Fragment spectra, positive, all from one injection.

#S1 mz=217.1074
mz:194.944 int:100
mz:155.070 int:85 (C8H11O3+)
mz:217.106 int:79 (C10H17O5+ precursor)
mz:173.081 int:70 (C8H13O4+)
mz:111.044 int:53 (C6H7O2+)
mz:89.060 int:15 (C4H9O2+)
mz:129.055 int:14 (C6H9O3+)
mz:83.049 int:13 (C5H7O+)
mz:101.060 int:13 (C5H9O2+)
mz:176.933 int:7
mz:129.070 int:6
mz:212.954 int:4
mz:156.074 int:4
mz:84.960 int:4
mz:174.085 int:4
mz:127.075 int:3
mz:69.070 int:3
Ion formula C10H17O5+; adduct and structure open. This scan alone may not settle the call. Confidence 0.96. tR 0.1 min.

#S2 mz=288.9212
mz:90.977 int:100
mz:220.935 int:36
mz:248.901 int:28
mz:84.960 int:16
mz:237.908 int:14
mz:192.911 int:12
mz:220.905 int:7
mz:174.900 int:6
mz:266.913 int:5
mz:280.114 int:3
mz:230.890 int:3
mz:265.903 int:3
Likely inorganic or metal-containing ion. Confidence 0.80. tR 0.1 min.

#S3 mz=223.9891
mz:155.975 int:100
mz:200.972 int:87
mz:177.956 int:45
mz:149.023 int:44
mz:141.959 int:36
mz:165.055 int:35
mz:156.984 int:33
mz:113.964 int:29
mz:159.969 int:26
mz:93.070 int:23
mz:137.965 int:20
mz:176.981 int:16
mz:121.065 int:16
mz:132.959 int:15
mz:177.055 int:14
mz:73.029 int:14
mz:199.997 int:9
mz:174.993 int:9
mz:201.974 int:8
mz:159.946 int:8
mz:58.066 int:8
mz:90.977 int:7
Likely inorganic or metal-containing ion. Confidence 0.80. tR 0.1 min.

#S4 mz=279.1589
mz:149.024 int:100 (C8H5O3+)
mz:57.070 int:24 (C4H9+)
mz:204.044 int:10
mz:213.923 int:8
mz:150.027 int:5
mz:167.034 int:5 (C8H7O4+)
mz:228.913 int:4
mz:84.960 int:3
mz:200.918 int:3
mz:156.012 int:3
mz:256.908 int:3
mz:124.087 int:3
mz:84.081 int:3
C16H23O4+; most likely C16H22O4 as [M+H]+. No structure assigned. Class: Benzene and substituted derivatives. Confidence 0.97. tR 0.2 min.
Structure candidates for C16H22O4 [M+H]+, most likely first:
- Dibutyl phthalate, CCCCOC(=O)c1ccccc1C(=O)OCCCC 0.30
- Diisobutyl phthalate, CC(C)COC(=O)c1ccccc1C(=O)OCC(C)C 0.06
- none of these 0.64

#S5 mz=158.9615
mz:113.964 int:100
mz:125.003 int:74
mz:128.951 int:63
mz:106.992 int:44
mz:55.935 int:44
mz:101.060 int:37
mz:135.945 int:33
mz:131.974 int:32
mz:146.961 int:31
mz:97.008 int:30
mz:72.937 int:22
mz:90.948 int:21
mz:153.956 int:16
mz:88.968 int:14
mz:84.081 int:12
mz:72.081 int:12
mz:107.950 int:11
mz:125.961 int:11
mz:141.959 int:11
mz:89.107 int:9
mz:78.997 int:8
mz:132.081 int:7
Likely inorganic or metal-containing ion. Confidence 0.80. tR 0.5 min.

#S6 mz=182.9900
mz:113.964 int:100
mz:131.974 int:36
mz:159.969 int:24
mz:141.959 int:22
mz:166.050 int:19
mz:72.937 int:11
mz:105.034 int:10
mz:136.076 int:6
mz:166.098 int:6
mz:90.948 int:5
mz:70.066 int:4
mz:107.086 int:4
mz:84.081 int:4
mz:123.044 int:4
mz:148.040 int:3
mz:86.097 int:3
Likely inorganic or metal-containing ion. Confidence 0.80. tR 0.5 min.

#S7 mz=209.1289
mz:209.129 int:100 (C11H17N2O2+ precursor)
mz:137.107 int:23 (C8H13N2+)
mz:110.060 int:20 (C6H8NO+)
mz:84.960 int:17
mz:146.060 int:17 (C9H8NO+)
mz:182.067 int:15
mz:72.081 int:15 (C4H10N+)
mz:192.066 int:14
mz:149.107 int:13 (C9H13N2+)
mz:129.102 int:13 (C6H13N2O+)
mz:86.097 int:11 (C5H12N+)
mz:184.969 int:11
mz:94.065 int:10 (C6H8N+)
mz:101.060 int:10 (C5H9O2+)
mz:84.081 int:9 (C5H10N+)
mz:165.139 int:9 (C10H17N2+)
mz:123.092 int:8 (C7H11N2+)
mz:130.086 int:8 (C6H12NO2+)
mz:55.055 int:7 (C4H7+)
mz:143.997 int:7
mz:147.113 int:5
mz:191.046 int:5
Tentative composition C11H17N2O2+. Confidence 0.50. tR 0.6 min.

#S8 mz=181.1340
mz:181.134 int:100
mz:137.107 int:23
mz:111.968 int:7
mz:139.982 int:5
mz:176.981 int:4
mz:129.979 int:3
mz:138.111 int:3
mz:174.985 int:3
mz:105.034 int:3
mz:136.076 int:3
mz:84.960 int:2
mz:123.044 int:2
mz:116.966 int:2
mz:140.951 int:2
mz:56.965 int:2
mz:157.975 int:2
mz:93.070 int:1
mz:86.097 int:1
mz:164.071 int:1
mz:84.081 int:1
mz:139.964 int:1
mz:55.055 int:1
Tentative composition C10H17N2O+. This scan alone may not settle the call. tR 0.6 min.

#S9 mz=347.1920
mz:216.098 int:100 (C8H14N3O4+)
mz:105.066 int:97 (C3H9N2O2+)
mz:60.045 int:80 (C2H6NO+)
mz:72.081 int:68 (C4H10N+)
mz:86.097 int:57 (C5H12N+)
mz:181.061 int:42 (C8H9N2O3+)
mz:185.165 int:39 (C10H21N2O+)
mz:70.066 int:32 (C4H8N+)
mz:84.081 int:31 (C5H10N+)
mz:84.045 int:14 (C4H6NO+)
mz:247.111 int:14
mz:74.060 int:12 (C3H8NO+)
mz:186.124 int:12 (C8H16N3O2+)
mz:213.160 int:12 (C11H21N2O2+)
mz:330.166 int:10 (C14H24N3O6+)
mz:329.183 int:9 (C14H25N4O5+)
mz:171.113 int:8 (C8H15N2O2+)
mz:283.128 int:8 (C13H19N2O5+)
mz:164.035 int:8 (C8H6NO3+)
mz:188.103 int:7 (C7H14N3O3+)
mz:217.102 int:7
mz:110.071 int:6 (C5H8N3+)
Tentatively Ser-Gln-Ile, CCC(C)C(NC(=O)C(CCC(N)=O)NC(=O)C(N)CO)C(=O)O or a related isomer (C14H26N4O6, [M+H]+). Confidence 0.52. tR 0.7 min.
Structure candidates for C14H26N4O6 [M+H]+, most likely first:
- Ser-Gln-Ile, CCC(C)C(NC(=O)C(CCC(N)=O)NC(=O)C(N)CO)C(=O)O 0.13
- Ser-Gln-Leu, CC(C)CC(NC(=O)C(CCC(N)=O)NC(=O)C(N)CO)C(=O)O 0.10
- none of these 0.77

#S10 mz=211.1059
mz:105.034 int:100 (C7H5O+)
mz:211.105 int:73
mz:149.060 int:59 (C9H9O2+)
mz:56.965 int:54
mz:184.119 int:43
mz:110.060 int:40 (C6H8NO+)
mz:97.991 int:38
mz:84.081 int:37 (C5H10N+)
mz:120.081 int:37 (C8H10N+)
mz:186.965 int:29
mz:84.960 int:29
mz:169.096 int:27
mz:70.066 int:26 (C4H8N+)
mz:86.097 int:24 (C5H12N+)
mz:126.091 int:16 (C7H12NO+)
mz:101.060 int:15 (C5H9O2+)
mz:55.055 int:14 (C4H7+)
mz:189.007 int:14
mz:81.070 int:14 (C6H9+)
mz:95.086 int:12 (C7H11+)
mz:192.048 int:11
mz:168.077 int:11 (C9H12O3+•)
Tentative composition C10H15N2O3+. This spectrum alone may not be enough to confirm it. Confidence 0.78. tR 0.7 min.

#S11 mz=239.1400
mz:239.139 int:100 (C12H19N2O3+ precursor)
mz:179.118 int:28 (C10H15N2O+)
mz:89.060 int:21
mz:195.122 int:17
mz:86.097 int:17 (C5H12N+)
mz:84.081 int:15 (C5H10N+)
mz:72.081 int:15 (C4H10N+)
mz:129.102 int:14 (C6H13N2O+)
mz:105.033 int:13 (C7H5O+)
mz:59.050 int:12 (C3H7O+)
mz:123.091 int:10 (C7H11N2+)
mz:203.118 int:10 (C12H15N2O+)
mz:70.065 int:7 (C4H8N+)
mz:163.075 int:6 (C10H11O2+)
mz:120.081 int:6 (C8H10N+)
mz:133.086 int:6
mz:221.129 int:5 (C12H17N2O2+)
mz:137.107 int:5 (C8H13N2+)
mz:161.108 int:5 (C10H13N2+)
mz:130.086 int:5 (C6H12NO2+)
mz:84.960 int:5
mz:191.118 int:4 (C11H15N2O+)
Tentative composition C12H19N2O3+. This scan alone may not settle the call. Confidence 0.85. tR 0.7 min.

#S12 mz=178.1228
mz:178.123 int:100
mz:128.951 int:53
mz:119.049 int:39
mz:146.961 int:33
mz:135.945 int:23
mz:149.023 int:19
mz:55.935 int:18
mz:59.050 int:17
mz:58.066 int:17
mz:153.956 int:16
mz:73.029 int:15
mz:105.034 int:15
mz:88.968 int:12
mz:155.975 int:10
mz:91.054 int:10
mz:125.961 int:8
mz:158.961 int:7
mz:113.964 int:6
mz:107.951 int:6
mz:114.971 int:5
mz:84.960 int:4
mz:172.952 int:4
Ion formula C11H16NO+; adduct and structure open. Much of the strong signal is not assigned to this ion. tR 0.8 min.

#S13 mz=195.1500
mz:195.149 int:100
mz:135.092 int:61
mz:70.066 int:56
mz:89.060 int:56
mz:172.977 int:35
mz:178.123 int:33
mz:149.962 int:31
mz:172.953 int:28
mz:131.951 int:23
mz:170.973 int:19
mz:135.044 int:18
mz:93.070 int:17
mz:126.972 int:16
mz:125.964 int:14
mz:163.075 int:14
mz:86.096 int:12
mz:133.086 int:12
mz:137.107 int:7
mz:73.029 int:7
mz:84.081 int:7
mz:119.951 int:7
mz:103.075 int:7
Ion formula C11H19N2O+; adduct and structure open. This scan alone may not settle the call. tR 0.8 min.

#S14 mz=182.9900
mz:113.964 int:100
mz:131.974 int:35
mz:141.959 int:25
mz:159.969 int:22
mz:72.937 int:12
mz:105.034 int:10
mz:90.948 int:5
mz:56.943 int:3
Likely inorganic or metal-containing ion. Confidence 0.80. tR 0.9 min.

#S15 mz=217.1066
mz:173.081 int:100 (C8H13O4+)
mz:217.107 int:100 (C10H17O5+ precursor)
mz:155.070 int:85 (C8H11O3+)
mz:194.944 int:78
mz:111.044 int:58 (C6H7O2+)
mz:121.065 int:50 (C8H9O+)
mz:189.043 int:27
mz:129.055 int:18 (C6H9O3+)
mz:89.060 int:18 (C4H9O2+)
mz:101.060 int:17 (C5H9O2+)
mz:83.049 int:14 (C5H7O+)
mz:199.097 int:12 (C10H15O4+)
mz:156.074 int:11
mz:129.070 int:11
mz:120.081 int:7
mz:96.044 int:6
mz:86.096 int:6
mz:207.053 int:6
mz:56.965 int:6
mz:69.070 int:6 (C5H9+)
mz:171.033 int:6
mz:55.055 int:5 (C4H7+)
Tentatively Lactone G (AA-DEG), O=C1CCCCC(=O)OCCOCCO1 or a related isomer (C10H16O5, [M+H]+). Confidence 0.58. tR 0.9 min.
Structure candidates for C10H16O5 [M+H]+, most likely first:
- Lactone G (AA-DEG), O=C1CCCCC(=O)OCCOCCO1 0.37
- none of these 0.63

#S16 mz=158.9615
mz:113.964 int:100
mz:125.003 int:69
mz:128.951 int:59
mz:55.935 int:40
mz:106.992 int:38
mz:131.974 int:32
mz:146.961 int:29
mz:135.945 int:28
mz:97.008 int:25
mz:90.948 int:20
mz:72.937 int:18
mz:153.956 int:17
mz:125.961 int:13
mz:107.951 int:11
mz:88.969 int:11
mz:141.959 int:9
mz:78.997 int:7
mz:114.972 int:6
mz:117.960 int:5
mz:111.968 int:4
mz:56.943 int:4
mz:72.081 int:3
Likely inorganic or metal-containing ion. Confidence 0.80. tR 0.9 min.

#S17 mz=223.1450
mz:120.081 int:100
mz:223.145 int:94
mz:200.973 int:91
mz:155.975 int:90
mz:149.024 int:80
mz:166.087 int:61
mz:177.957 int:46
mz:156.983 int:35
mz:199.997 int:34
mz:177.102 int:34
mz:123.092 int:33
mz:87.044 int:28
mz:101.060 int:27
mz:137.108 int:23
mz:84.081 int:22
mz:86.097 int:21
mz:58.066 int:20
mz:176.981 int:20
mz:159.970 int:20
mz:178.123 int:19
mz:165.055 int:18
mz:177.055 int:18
Tentative composition C12H19N2O2+. This scan alone may not settle the call. tR 0.9 min.

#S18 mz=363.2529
mz:57.070 int:100 (C4H9+)
mz:149.024 int:60 (C8H5O3+)
mz:186.124 int:19
mz:86.097 int:9
mz:232.929 int:9
mz:72.081 int:7
mz:110.072 int:5
mz:335.099 int:5
mz:158.890 int:5
mz:84.081 int:5
mz:114.931 int:4
mz:159.138 int:4 (C9H19O2+)
mz:150.059 int:4
mz:113.095 int:4
mz:60.036 int:3
Tentatively Diheptyl phthalate, CCCCCCCOC(=O)c1ccccc1C(=O)OCCCCCCC or a related isomer (C22H34O4, [M+H]+). Confidence 0.60. tR 0.9 min.
Structure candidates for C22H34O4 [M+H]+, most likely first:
- Diisoheptyl phthalate, CC(C)CCCCOC(=O)c1ccccc1C(=O)OCCCCC(C)C 0.18
- Diheptyl phthalate, CCCCCCCOC(=O)c1ccccc1C(=O)OCCCCCCC 0.15
- none of these 0.67

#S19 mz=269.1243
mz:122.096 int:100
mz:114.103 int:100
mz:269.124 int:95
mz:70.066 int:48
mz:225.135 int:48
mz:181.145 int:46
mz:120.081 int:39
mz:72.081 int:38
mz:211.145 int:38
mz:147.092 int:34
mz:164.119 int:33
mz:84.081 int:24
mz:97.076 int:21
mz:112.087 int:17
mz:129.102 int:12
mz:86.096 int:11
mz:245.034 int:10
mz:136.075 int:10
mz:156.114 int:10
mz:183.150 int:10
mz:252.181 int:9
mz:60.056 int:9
Neutral losses: CO2 to 225.135. By mass alone: 122.096 C8H12N+, 120.081 C8H10N+, 97.076 C5H9N2+, 86.096 C5H12N+, 84.081 C5H10N+, 72.081 C4H10N+, 70.066 C4H8N+. Commonly read as 120.081 (phenylalanine immonium), 84.081 (lysine or pipecolate immonium), 70.066 (proline immonium), though other structures fit. Ranked ion formulas (unconfirmed): C11H17N4O4+ 0.37. tR 0.9 min.

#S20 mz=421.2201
mz:421.220 int:100 (C21H34NaO7+ precursor)
mz:403.209 int:10 (C21H32NaO6+)
mz:71.086 int:3 (C5H11+)
mz:404.215 int:1
mz:149.024 int:1 (C8H5O3+)
mz:85.102 int:1 (C6H13+)
mz:70.066 int:1
mz:131.085 int:1 (C10H11+)
mz:253.265 int:1
mz:130.139 int:1
mz:75.010 int:1
Tentative composition C21H34NaO7+. Confidence 0.72. tR 0.9 min.

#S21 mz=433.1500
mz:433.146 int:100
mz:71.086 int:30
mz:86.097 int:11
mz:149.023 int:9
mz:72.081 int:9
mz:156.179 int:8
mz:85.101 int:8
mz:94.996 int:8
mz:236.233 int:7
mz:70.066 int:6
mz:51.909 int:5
By mass alone: 86.097 C5H12N+, 85.101 C6H13+, 72.081 C4H10N+, 71.086 C5H11+, 70.066 C4H8N+. Commonly read as 86.097 (leucine or isoleucine immonium), 70.066 (proline immonium), though other structures fit. tR 0.9 min.

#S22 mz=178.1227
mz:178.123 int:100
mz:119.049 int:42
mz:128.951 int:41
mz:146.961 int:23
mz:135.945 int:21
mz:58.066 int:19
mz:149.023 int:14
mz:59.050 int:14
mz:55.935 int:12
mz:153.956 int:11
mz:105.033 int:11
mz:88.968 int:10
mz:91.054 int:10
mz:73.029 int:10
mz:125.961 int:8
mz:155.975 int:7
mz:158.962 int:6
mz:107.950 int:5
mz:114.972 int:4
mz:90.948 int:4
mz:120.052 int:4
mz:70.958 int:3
Tentatively trimethyl(phenacyl)azanium, C[N+](C)(C)CC(=O)c1ccccc1 or a related isomer (C11H16NO, [M]+). tR 1.0 min.

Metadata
Organism: Rattus norvegicus
Mass spectrometer: Q Exactive
Study design: Fecal metabolomics of male Sprague Dawley rats fed a control diet or a prebiotic diet (galactooligosaccharides and polydextrose) over several weeks. Samples were collected at two research sites, alongside environmental and blank controls.
Material: feces
Dataset: ONR RatStudy
